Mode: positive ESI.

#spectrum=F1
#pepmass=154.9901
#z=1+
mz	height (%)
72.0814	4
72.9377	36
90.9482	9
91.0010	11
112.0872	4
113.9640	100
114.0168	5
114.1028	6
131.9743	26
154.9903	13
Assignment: Reads as inorganic or metal-containing ion. Estimated probability 0.80. tR 15.2 min.

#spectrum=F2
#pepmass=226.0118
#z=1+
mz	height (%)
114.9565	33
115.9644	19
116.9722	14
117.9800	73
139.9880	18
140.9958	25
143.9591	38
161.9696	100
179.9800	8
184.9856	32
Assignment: Reads as inorganic or metal-containing ion. Estimated probability 0.80. tR 15.4 min.

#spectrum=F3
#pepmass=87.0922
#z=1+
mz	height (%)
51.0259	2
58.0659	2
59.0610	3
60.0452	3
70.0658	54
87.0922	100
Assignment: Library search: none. Formula: undetermined. Mass differences fit NH3 to 70.0658. Low-mass fragments fit 70.0658 C4H8N+, 59.0610 C2H7N2+. Possible markers: 70.0658 (proline immonium). tR 15.1 min.

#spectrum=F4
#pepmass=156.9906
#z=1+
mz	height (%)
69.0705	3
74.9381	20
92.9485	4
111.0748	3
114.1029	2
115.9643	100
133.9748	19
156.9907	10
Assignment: Reads as inorganic or metal-containing ion. Estimated probability 0.80. tR 15.2 min.

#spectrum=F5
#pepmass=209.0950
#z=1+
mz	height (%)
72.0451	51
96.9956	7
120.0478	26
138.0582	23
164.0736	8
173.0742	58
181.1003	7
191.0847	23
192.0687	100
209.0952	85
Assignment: Ion formula probably C7H17N2O3S+. This spectrum alone may not be enough to confirm it. Estimated probability 0.84. tR 15.3 min.
Annotated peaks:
- 209.0952 = precursor
- 192.0687 = C7H14NO3S+ loss of NH3
- 191.0847 = C7H15N2O2S+ loss of H2O
- 181.1003 = C6H17N2O2S+ loss of CO
- 173.0742 = C7H13N2OS+ loss of 2 H2O
- 164.0736 = C6H14NO2S+ loss of CH3NO
- 138.0582 = C4H12NO2S+ loss of C3H5NO
- 120.0478 = C4H10NOS+ loss of C3H7NO2
- 96.9956 = CH5O3S+
- 72.0451 = C3H6NO+

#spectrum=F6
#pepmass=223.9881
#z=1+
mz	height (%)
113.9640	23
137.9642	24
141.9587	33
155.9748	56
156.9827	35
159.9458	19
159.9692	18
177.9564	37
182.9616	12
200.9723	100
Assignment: Reads as inorganic or metal-containing ion. Estimated probability 0.80. tR 15.2 min.

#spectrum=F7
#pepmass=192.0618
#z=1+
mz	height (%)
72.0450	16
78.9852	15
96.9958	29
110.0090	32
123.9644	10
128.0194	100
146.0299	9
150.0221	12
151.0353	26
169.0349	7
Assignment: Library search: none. Formula: undetermined. Low-mass fragments fit 72.0450 C3H6NO+. tR 15.2 min.

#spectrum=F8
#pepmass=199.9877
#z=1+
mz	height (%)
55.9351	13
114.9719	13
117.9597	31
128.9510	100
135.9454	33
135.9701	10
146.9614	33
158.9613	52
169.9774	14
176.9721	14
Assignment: Reads as inorganic or metal-containing ion. Estimated probability 0.80. tR 15.2 min.

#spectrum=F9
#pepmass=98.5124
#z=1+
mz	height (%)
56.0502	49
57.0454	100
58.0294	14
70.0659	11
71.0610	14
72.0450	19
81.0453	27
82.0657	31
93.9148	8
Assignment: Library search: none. Formula: undetermined. tR 15.4 min.

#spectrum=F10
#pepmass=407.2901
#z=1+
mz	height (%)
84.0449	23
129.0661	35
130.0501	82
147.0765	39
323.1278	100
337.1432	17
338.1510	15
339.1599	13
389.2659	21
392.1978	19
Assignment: Likely formula C23H38N2O4 ([M+H]+, ion C23H39N2O4+). Class: Carboxylic acids and derivatives. Estimated probability 0.91. tR 15.3 min.
Annotated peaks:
- 147.0765 = C5H11N2O3+
- 130.0501 = C5H8NO3+
- 129.0661 = C5H9N2O2+
- 84.0449 = C4H6NO+

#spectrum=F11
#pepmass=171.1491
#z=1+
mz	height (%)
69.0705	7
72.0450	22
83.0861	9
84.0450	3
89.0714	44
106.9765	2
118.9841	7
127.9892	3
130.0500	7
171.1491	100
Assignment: [M+H]+ of C9H18N2O; a weak lead is 3-Cyclohexyl-1,1-dimethylurea, CN(C)C(=O)NC1CCCCC1 or something close to it. Estimated probability 0.55. tR 15.4 min.
Annotated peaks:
- 171.1491 = precursor
- 89.0714 = C3H9N2O+ loss of C6H10
- 84.0450 = C4H6NO+ loss of C5H13N
- 83.0861 = C6H11+ loss of C3H8N2O
- 72.0450 = C3H6NO+ loss of C6H13N
- 69.0705 = C5H9+
Candidates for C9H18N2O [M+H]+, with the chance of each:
- 3-Cyclohexyl-1,1-dimethylurea, CN(C)C(=O)NC1CCCCC1: 44%
- something else: 56%

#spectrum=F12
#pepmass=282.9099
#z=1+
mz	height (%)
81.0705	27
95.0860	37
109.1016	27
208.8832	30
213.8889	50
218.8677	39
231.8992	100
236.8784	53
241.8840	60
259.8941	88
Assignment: Reads as inorganic or metal-containing ion. Estimated probability 0.80. tR 15.2 min.

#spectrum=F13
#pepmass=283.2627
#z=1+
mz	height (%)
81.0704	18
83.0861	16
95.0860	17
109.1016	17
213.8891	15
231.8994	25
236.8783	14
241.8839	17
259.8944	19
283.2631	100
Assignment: Likely formula C18H34O2 ([M+H]+, ion C18H35O2+). Estimated probability 0.71. tR 15.2 min.
Annotated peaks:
- 283.2631 = precursor
- 109.1016 = C8H13+
- 95.0860 = C7H11+
- 83.0861 = C6H11+
- 81.0704 = C6H9+

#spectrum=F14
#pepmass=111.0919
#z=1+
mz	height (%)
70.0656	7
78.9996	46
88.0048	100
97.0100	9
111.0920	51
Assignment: Ion formula probably C6H11N2+. This spectrum alone may not be enough to confirm it. Some main peaks are unassigned, so the spectrum may be mixed. tR 15.4 min.

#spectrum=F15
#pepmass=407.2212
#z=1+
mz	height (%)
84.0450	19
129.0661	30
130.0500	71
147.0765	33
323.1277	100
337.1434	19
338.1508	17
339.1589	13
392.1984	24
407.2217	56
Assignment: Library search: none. Formula candidates: C18H35N2O6S+ (90% of fragment height). The first would be C18H34N2O6S as [M+H]+. Assuming C18H35N2O6S+: main product ions: 339.1589 C13H27N2O6S+, 337.1434 C13H25N2O6S+, 323.1277 C12H23N2O6S+, 147.0765 C5H11N2O3+, 130.0500 C5H8NO3+, 129.0661 C5H9N2O2+, 84.0450 C4H6NO+. Mass differences fit C5H8 to 339.1589. tR 15.4 min.

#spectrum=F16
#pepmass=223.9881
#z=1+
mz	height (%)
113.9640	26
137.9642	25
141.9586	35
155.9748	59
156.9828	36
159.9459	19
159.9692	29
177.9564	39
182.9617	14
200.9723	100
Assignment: Reads as inorganic or metal-containing ion. Estimated probability 0.80. tR 15.4 min.

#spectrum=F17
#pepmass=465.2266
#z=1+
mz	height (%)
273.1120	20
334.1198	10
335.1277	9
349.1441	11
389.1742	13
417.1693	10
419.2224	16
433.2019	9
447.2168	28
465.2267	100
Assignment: Ion formula probably C28H33O6+. Estimated probability 0.75. tR 15.1 min.
Annotated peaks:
- 465.2267 = precursor
- 447.2168 = C28H31O5+ loss of H2O
- 433.2019 = C27H29O5+ loss of CH4O
- 419.2224 = C27H31O4+ loss of CH2O2
- 417.1693 = C26H25O5+ loss of C2H8O
- 349.1441 = C22H21O4+
- 335.1277 = C21H19O4+
- 334.1198 = C21H18O4+•
- 273.1120 = C16H17O4+

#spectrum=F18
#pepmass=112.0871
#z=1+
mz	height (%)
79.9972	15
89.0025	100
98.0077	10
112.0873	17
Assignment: Ion formula C5H10N3+; adduct and structure open. A better scan would help confirm this. Some main peaks are unassigned, so the spectrum may be mixed. tR 15.2 min.

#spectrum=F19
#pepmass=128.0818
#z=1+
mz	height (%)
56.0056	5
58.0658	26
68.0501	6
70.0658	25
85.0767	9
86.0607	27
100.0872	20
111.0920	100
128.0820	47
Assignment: Ion formula probably C5H10N3O+. tR 15.4 min.

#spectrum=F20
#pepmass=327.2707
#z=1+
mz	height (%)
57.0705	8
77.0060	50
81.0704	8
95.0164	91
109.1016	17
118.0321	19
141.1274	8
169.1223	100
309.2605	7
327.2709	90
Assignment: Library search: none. Formula: undetermined. Low-mass fragments fit 141.1274 C9H17O+, 109.1016 C8H13+, 81.0704 C6H9+, 57.0705 C4H9+. tR 15.3 min.

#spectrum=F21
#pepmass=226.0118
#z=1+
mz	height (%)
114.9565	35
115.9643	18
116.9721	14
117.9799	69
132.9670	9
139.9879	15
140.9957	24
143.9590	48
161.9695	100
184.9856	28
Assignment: Reads as inorganic or metal-containing ion. Estimated probability 0.80. tR 15.2 min.

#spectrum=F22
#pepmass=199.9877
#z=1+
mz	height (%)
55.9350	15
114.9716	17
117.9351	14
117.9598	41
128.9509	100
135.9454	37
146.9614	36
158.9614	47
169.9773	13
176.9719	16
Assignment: Reads as inorganic or metal-containing ion. Estimated probability 0.80. tR 15.4 min.

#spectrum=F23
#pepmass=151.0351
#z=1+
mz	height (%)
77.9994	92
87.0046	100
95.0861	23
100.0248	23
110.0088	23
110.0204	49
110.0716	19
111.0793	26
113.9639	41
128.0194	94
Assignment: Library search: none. Formula: undetermined. tR 15.4 min.

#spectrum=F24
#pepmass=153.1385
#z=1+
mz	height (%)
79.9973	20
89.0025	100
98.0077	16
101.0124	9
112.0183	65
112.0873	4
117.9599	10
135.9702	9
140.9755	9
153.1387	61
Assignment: Ion formula C9H17N2+; adduct and structure open. This ion alone may not settle the call. Some main peaks are unassigned, so the spectrum may be mixed. tR 15.4 min.

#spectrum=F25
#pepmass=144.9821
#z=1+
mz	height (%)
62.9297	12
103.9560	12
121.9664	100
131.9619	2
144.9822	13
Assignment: Reads as inorganic or metal-containing ion. Estimated probability 0.80. tR 15.4 min.

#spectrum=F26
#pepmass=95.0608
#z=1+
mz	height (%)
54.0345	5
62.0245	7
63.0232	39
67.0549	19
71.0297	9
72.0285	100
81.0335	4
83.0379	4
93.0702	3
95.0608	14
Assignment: Ion formula C5H7N2+; adduct and structure open. A better scan would help confirm this. tR 15.3 min.

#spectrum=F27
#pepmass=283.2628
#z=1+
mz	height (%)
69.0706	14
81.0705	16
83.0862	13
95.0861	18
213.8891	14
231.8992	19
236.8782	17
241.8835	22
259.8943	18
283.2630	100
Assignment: Likely formula C18H34O2 ([M+H]+, ion C18H35O2+). Estimated probability 0.72. tR 15.4 min.
Annotated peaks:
- 283.2630 = precursor
- 95.0861 = C7H11+
- 83.0862 = C6H11+
- 81.0705 = C6H9+
- 69.0706 = C5H9+

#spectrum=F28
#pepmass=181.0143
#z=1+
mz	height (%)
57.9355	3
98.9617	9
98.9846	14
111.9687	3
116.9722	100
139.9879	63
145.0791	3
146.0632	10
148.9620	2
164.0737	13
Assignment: Reads as inorganic or metal-containing ion. Estimated probability 0.80. tR 15.2 min.

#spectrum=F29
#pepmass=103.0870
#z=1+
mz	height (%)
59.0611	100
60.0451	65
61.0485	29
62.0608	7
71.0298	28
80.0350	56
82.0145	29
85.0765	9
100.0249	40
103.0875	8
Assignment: Likely formula C4H10N2O ([M+H]+, ion C4H11N2O+). Some main peaks are unassigned, so the spectrum may be mixed. tR 15.4 min.

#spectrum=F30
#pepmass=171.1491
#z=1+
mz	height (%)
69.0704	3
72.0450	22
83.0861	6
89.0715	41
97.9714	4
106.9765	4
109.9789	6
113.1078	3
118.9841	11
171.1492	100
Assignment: [M+H]+ of C9H18N2O; best candidate, uncertain: 3-Cyclohexyl-1,1-dimethylurea, CN(C)C(=O)NC1CCCCC1. Estimated probability 0.70. tR 15.2 min.
Annotated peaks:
- 171.1492 = precursor
- 113.1078 = C6H13N2+ loss of C3H6O
- 89.0715 = C3H9N2O+ loss of C6H10
- 83.0861 = C6H11+ loss of C3H8N2O
- 72.0450 = C3H6NO+ loss of C6H13N
- 69.0704 = C5H9+
Candidates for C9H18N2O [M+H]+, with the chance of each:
- 3-Cyclohexyl-1,1-dimethylurea, CN(C)C(=O)NC1CCCCC1: 70%
- something else: 30%

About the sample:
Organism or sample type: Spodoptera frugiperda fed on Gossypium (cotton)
Acquired on: Q Exactive
Preparation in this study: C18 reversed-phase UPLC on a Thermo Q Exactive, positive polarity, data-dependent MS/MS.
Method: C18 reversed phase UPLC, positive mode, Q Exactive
Material: larval midgut content
Data set: Massive Cotton pos gutcontent faeces
